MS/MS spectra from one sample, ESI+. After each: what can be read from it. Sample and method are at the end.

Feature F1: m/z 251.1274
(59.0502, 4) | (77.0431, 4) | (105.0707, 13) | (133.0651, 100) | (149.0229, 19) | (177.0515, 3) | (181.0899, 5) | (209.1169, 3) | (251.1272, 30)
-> Ion C14H19O4+, likely [M+H]+ of C14H18O4; structure open. Likely class: Benzene and substituted derivatives. Retention 1.0 min.
Peak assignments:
  251.1272 precursor
  149.0229 C8H5O3+ (C6H14O lost)
  133.0651 C9H9O+ (C5H10O3 lost)
  105.0707 C8H9+ (C6H10O4 lost)

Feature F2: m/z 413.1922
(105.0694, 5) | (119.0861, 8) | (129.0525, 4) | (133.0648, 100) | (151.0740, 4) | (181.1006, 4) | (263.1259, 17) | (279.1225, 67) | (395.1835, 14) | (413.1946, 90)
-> Ion C24H29O6+, likely [M+H]+ of C24H28O6; structure open. Retention 0.8 min.
Peak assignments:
  413.1946 precursor
  395.1835 C24H27O5+ (H2O lost)
  279.1225 C15H19O5+ (C9H10O lost)
  181.1006 C14H13+
  133.0648 C9H9O+
  119.0861 C9H11+
  105.0694 C8H9+

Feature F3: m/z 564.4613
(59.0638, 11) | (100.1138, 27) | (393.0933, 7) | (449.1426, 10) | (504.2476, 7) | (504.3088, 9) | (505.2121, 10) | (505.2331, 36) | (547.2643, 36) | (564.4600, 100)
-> Unknown. Retention 1.0 min.

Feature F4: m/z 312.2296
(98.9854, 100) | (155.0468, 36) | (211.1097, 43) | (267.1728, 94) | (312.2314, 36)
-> Ion C14H35NO4P+, likely [M+NH4]+ of C14H31O4P; structure open. Retention 1.1 min.
Ranked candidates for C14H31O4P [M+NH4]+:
  dibutyl hexyl phosphate, CCCCCCOP(=O)(OCCCC)OCCCC: 11%
  butyl ethyl octyl phosphate, CCCCCCCCOP(=O)(OCC)OCCCC: 4%
  none of these: 85%
Peak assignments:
  312.2314 precursor
  267.1728 C12H28O4P+ (C2H7N lost)
  211.1097 C8H20O4P+ (C6H15N lost)
  155.0468 C4H12O4P+ (C10H23N lost)
  98.9854 H4O4P+

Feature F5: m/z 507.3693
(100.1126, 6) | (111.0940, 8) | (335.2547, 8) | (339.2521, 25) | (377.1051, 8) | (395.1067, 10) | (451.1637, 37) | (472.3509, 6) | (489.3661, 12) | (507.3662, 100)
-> Low-mass fragments fit 100.1126 C6H14N+. Retention 0.9 min.

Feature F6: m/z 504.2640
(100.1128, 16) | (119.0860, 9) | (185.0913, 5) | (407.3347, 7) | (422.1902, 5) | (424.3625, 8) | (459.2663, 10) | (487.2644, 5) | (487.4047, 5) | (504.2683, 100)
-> Low-mass fragments fit 119.0860 C9H11+, 100.1128 C6H14N+. Retention 1.0 min.

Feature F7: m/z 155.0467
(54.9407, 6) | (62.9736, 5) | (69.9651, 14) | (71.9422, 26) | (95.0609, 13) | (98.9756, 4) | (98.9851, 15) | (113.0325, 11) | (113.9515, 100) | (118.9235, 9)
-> Likely inorganic or metal-containing ion. May be an in-source fragment. Retention 1.1 min.

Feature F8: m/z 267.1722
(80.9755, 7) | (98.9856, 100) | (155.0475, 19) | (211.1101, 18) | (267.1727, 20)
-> Losses from the precursor: C4H8 to 211.1101. Formula candidates: C14H28KO2+, score 0.21. Retention 1.0 min.

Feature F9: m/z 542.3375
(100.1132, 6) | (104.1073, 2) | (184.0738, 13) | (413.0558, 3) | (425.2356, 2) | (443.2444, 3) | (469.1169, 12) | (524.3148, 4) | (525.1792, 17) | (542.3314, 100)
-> Low-mass fragments fit 104.1073 C5H14NO+, 100.1132 C6H14N+. Retention 0.9 min.

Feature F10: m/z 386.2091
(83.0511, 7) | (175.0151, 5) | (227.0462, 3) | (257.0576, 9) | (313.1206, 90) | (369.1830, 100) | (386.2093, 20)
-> Tentative composition C19H33NO5P+. Retention 0.8 min.
Peak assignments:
  386.2093 precursor
  369.1830 C19H30O5P+ (NH3 lost)
  313.1206 C15H22O5P+ (C4H11N lost)
  257.0576 C11H14O5P+ (C8H19N lost)
  175.0151 C6H8O4P+

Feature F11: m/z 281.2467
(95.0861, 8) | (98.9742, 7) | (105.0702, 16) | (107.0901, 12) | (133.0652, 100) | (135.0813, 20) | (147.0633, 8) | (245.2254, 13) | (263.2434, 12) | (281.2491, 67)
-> Ion formula C18H33O2+; adduct and structure open. This scan alone may not settle the call. Retention 1.0 min.

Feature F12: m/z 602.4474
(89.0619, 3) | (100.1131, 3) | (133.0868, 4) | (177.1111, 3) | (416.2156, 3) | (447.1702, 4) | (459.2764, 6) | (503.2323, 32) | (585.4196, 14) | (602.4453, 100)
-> Losses from the precursor: NH3 to 585.4196. Low-mass fragments fit 133.0868 C6H13O3+, 100.1131 C6H14N+. Retention 0.9 min.

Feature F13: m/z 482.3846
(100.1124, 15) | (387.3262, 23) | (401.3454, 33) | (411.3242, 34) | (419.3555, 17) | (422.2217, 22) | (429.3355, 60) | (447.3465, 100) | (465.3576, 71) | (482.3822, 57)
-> Ion C28H52NO5+, likely [M+NH4]+ of C28H48O5; structure open. Retention 0.9 min.
Peak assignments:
  482.3822 precursor
  465.3576 C28H49O5+ (NH3 lost)
  447.3465 C28H47O4+ (H2O + NH3 lost)
  429.3355 C28H45O3+ (2 H2O + NH3 lost)
  419.3555 C27H47O3+ (CH5NO2 lost)
  411.3242 C28H43O2+ (H9NO3 lost)
  387.3262 C26H43O2+ (C2H9NO3 lost)

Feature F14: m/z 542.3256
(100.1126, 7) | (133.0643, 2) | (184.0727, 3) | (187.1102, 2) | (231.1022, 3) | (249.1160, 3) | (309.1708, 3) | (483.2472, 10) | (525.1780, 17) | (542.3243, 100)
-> Tentative composition C28H49NO7P+. Retention 1.1 min.

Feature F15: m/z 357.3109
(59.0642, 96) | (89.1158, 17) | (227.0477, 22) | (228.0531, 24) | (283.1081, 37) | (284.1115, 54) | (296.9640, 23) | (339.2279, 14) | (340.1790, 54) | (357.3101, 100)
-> Tentative composition C20H41N2O3+. Another ion of the same compound would help confirm this. Some main peaks are unassigned, so the spectrum may be mixed. Retention 1.0 min.

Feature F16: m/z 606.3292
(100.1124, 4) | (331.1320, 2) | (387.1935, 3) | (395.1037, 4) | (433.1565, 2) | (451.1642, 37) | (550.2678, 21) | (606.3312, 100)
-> Losses from the precursor: C4H8 to 550.2678. Low-mass fragments fit 100.1124 C6H14N+. Formula candidates: C29H52NO10S+, score 0.15. Retention 0.9 min.

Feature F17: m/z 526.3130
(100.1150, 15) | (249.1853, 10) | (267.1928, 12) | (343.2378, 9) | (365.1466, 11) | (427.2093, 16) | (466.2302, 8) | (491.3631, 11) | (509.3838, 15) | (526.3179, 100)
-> No confident match or formula. Retention 1.0 min.

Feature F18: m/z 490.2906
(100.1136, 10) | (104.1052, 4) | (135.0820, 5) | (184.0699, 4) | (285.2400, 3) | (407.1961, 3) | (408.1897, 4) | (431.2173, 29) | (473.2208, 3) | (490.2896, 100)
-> Likely the lipid LPC 14:0 (C22H46NO7P, [M+Na]+). Retention 1.0 min.
Peak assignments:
  490.2896 precursor
  431.2173 C19H37NaO7P+ (C3H9N lost)

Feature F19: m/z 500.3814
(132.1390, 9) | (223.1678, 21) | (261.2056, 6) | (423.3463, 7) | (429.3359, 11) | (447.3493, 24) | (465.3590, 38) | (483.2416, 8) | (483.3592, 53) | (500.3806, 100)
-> Tentative composition C24H54NO9+. The call may need more than this one scan. Retention 0.8 min.

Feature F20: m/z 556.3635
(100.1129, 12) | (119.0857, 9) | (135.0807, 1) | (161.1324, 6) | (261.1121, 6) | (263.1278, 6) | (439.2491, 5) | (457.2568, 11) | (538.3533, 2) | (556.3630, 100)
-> Losses from the precursor: H2O to 538.3533. Formula candidates: C33H50NO6+, score 0.75; C26H55NO9P+, score 0.22. Under C33H50NO6+: assigned ions: 538.3533 C33H48NO5+, 457.2568 C27H37O6+, 439.2491 C27H35O5+, 263.1278 C15H19O4+, 261.1121 C15H17O4+, 161.1324 C12H17+, 135.0807 C9H11O+, 119.0857 C9H11+, 100.1129 C6H14N+. Retention 0.9 min.

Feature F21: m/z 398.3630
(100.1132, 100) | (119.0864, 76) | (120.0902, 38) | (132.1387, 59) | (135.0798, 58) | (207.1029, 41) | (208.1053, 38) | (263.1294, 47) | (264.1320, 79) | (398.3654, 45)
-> Ion formula C24H48NO3+; adduct and structure open. This scan alone may not settle the call. Retention 1.1 min.
Peak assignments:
  398.3654 precursor
  135.0798 C9H11O+
  132.1387 C7H18NO+
  119.0864 C9H11+
  100.1132 C6H14N+

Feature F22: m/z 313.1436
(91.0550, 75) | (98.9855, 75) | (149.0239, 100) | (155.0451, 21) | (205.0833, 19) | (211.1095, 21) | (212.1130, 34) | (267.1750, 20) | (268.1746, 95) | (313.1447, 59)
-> Ion formula C19H21O4+; adduct and structure open. May be an in-source fragment. Some main peaks are unassigned, so the spectrum may be mixed. Retention 1.1 min.

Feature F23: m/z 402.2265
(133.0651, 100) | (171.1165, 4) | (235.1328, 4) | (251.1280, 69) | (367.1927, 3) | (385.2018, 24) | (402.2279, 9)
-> Tentative composition C23H32NO5+. Retention 0.9 min.
Peak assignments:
  402.2279 precursor
  385.2018 C23H29O5+ (NH3 lost)
  251.1280 C14H19O4+ (C9H13NO lost)
  133.0651 C9H9O+

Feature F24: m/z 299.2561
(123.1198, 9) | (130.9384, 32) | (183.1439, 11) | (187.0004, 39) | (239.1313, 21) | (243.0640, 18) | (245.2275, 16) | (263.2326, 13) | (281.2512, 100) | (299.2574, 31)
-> Tentative composition C18H35O3+. This scan alone may not settle the call. Some main peaks are unassigned, so the spectrum may be mixed. Retention 0.9 min.

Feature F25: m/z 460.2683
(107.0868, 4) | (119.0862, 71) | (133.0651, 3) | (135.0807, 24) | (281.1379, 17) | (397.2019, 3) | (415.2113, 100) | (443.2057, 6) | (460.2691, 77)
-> Tentative composition C26H38NO6+. Retention 0.8 min.
Peak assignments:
  460.2691 precursor
  415.2113 C24H31O6+ (C2H7N lost)
  281.1379 C15H21O5+ (C11H17NO lost)
  135.0807 C9H11O+
  119.0862 C9H11+

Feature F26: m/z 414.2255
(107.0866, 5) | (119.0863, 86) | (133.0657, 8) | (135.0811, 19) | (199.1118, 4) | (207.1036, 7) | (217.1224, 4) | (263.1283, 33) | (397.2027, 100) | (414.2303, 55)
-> Ion C24H32NO5+, likely [M+NH4]+ of C24H28O5; structure open. Retention 0.9 min.
Peak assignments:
  414.2303 precursor
  397.2027 C24H29O5+ (NH3 lost)
  263.1283 C15H19O4+ (C9H13NO lost)
  199.1118 C14H15O+
  135.0811 C9H11O+
  133.0657 C9H9O+
  119.0863 C9H11+
  107.0866 C8H11+

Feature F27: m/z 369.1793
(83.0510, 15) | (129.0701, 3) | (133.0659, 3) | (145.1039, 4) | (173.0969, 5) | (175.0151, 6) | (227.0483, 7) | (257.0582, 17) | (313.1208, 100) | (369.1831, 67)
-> Tentative composition C21H25N2O4+. Retention 0.8 min.
Peak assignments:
  369.1831 precursor
  313.1208 C17H17N2O4+ (C4H8 lost)
  173.0969 C12H13O+ (C9H12N2O3 lost)

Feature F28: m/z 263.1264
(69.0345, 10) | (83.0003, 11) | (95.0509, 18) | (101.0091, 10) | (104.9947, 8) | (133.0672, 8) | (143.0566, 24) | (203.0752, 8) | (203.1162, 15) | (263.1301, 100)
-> Tentative composition C15H19O4+. This scan alone may not settle the call. Retention 1.0 min.

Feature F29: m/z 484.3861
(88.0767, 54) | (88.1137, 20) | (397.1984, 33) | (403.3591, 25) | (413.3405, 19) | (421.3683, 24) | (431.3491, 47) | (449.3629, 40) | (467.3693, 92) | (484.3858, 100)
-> Tentative composition C24H54NO8+. This scan alone may not settle the call. Retention 1.1 min.

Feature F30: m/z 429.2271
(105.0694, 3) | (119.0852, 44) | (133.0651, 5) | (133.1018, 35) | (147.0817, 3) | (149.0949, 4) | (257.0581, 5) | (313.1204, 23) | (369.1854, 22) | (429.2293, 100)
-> Low-mass fragments fit 133.1018 C10H13+, 119.0852 C9H11+. Retention 0.8 min.

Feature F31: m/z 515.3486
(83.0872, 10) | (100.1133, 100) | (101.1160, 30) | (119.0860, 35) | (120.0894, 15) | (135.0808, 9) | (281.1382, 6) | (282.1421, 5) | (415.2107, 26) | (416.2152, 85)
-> Low-mass fragments fit 119.0860 C9H11+, 100.1133 C6H14N+. Retention 0.8 min.

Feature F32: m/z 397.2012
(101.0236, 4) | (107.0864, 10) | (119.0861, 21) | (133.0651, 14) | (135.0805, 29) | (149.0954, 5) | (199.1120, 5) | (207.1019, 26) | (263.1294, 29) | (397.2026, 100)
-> Tentative composition C24H29O5+. Retention 1.1 min.
Ranked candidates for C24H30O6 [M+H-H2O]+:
  Dimethyldibenzylidene sorbitol, Cc1ccc(C2OC3COC(c4ccc(C)c(C)c4)OC3C(C(O)CO)O2)cc1C: 10%
  Cc1cc(C)cc(C2OC3COC(c4cc(C)cc(C)c4)OC3C(C(O)CO)O2)c1: 3%
  none of these: 87%
Peak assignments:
  397.2026 precursor
  263.1294 C15H19O4+ (C9H10O lost)
  207.1019 C12H15O3+ (C12H14O2 lost)
  199.1120 C14H15O+ (C10H14O4 lost)
  149.0954 C10H13O+
  135.0805 C9H11O+
  133.0651 C9H9O+
  119.0861 C9H11+
  107.0864 C8H11+
  101.0236 C4H5O3+

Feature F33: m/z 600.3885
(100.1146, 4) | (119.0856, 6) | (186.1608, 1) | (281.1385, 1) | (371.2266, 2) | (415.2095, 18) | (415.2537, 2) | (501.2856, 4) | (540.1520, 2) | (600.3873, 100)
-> Low-mass fragments fit 119.0856 C9H11+. Retention 0.8 min.

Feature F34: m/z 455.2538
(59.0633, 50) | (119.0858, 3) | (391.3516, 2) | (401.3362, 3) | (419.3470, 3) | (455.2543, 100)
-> Tentative composition C26H35N2O5+. Another ion of the same compound would help confirm this. Retention 1.1 min.

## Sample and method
Sample origin: Homo sapiens
Run details: clinical group: healthy control; method: reversed-phase LC-MS, positive mode, QTOF; treatment: peak exercise; material: plasma
Title: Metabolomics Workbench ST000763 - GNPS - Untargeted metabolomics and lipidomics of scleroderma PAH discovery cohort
